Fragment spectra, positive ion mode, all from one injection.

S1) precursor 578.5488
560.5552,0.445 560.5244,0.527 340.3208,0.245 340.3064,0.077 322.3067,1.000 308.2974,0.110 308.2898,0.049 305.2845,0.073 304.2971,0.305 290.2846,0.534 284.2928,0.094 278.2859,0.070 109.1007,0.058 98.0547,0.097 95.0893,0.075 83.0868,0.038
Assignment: Ion C37H72NO3+, likely [M+H]+ of C37H71NO3; structure open. (p = 0.84). Elutes at 703 s.
Annotated peaks: m/z 109.1007 C8H13+ | m/z 278.2859 C19H36N+ | m/z 284.2928 C18H38NO+ | m/z 290.2846 C20H36N+ | m/z 304.2971 C21H38N+ | m/z 305.2845 C21H37O+ | m/z 308.2974 C20H38NO+ | m/z 322.3067 C21H40NO+ | m/z 340.3208 C21H42NO2+

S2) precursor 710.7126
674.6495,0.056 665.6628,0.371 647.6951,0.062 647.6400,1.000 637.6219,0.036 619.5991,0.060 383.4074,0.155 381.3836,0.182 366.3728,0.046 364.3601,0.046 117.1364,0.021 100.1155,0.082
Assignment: Formula candidates: C49H92NO+ (score 0.23, explains 55%). Elutes at 704 s.

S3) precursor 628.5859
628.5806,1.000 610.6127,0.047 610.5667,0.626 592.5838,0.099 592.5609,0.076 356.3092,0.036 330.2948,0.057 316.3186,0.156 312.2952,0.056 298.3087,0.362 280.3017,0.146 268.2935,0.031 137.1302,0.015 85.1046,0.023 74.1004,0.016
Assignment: Ion formula C38H78NO5+; adduct and structure open. A better scan would help confirm this. (p = 0.98). Elutes at 705 s.
Annotated peaks: m/z 280.3017 C19H38N+ | m/z 298.3087 C19H40NO+ | m/z 316.3186 C19H42NO2+ | m/z 592.5609 C38H74NO3+ | m/z 628.5806 C38H78NO5+ precursor

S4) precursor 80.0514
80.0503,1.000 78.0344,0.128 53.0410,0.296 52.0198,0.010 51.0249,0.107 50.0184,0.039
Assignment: Ion formula C5H6N+; adduct and structure open. Elutes at 703 s.

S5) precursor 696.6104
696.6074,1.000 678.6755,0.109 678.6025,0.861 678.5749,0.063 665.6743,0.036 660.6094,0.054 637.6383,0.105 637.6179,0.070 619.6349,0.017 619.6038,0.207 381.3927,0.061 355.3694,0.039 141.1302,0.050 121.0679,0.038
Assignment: Ion C42H82NO6+, likely [M+H]+ of C42H81NO6; structure open. (p = 0.70). Elutes at 705 s.
Annotated peaks: m/z 619.6038 C41H79O3+ | m/z 637.6179 C41H81O4+ | m/z 678.6025 C42H80NO5+ | m/z 696.6074 C42H82NO6+ precursor

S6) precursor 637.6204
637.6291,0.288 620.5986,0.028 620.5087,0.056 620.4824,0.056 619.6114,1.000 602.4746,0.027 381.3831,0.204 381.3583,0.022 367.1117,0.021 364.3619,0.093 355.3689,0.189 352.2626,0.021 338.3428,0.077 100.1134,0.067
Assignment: Ion C40H81N2O3+, likely [M+H]+ of C40H80N2O3; structure open. (p = 0.99). Elutes at 701 s.
Possible structures for C40H80N2O3 [M+H]+ (probability): 6% CCCCCCCCCCCCCCCC(=O)NCCCCCCNC(=O)CCCCCCCCCCC(O)CCCCCC (in silico) | 4% CCCCCCCCCCCCCCCC(=O)NCCCCCCNC(=O)CC(O)CCCCCCCCCCCCCCC (in silico) | 90% other
Annotated peaks: m/z 100.1134 C6H14N+ | m/z 338.3428 C22H44NO+ | m/z 355.3689 C22H47N2O+ | m/z 381.3831 C24H49N2O+ | m/z 619.6114 C40H79N2O2+ | m/z 637.6291 C40H81N2O3+ precursor

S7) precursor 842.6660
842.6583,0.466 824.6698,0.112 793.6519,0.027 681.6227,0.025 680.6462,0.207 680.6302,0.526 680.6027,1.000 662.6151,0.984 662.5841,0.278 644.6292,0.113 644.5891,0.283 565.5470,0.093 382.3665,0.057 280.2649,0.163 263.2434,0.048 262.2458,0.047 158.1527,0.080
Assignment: Ion C48H92NO10+, likely [M+H]+ of C48H91NO10; structure open. A better scan would help confirm this. (p = 0.76). Elutes at 705 s.
Annotated peaks: m/z 158.1527 C9H20NO+ | m/z 280.2649 C18H34NO+ | m/z 382.3665 C24H48NO2+ | m/z 644.6292 C43H82NO2+ | m/z 662.5841 C45H76NO2+ | m/z 680.6027 C45H78NO3+ | m/z 680.6302 C46H82NO2+

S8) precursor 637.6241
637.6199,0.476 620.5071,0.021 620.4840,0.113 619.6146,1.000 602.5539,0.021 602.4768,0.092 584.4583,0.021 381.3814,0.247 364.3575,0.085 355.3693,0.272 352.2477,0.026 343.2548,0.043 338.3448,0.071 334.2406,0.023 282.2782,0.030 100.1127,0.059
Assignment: [M+H]+ of C40H80N2O3; a weak lead is N'-(12-hydroxyoctadecyl)-N-octadecylbutanediamide, CCCCCCCCCCCCCCCCCCNC(=O)CCC(=O)NCCCCCCCCCCCC(O)CCCCCC or something close to it. Class: Fatty Acyls. A better scan would help confirm this. (p = 0.52). Elutes at 702 s.
Annotated peaks: m/z 100.1127 C6H14N+ | m/z 338.3448 C22H44NO+ | m/z 355.3693 C22H47N2O+ | m/z 364.3575 C24H46NO+ | m/z 381.3814 C24H49N2O+ | m/z 619.6146 C40H79N2O2+ | m/z 637.6199 C40H81N2O3+ precursor

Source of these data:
Source given for the study: unidentified soil organisms
Instrument: TripleTOF 5600
Sample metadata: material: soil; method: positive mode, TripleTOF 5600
Data set: Nitrogen deposition soil samples
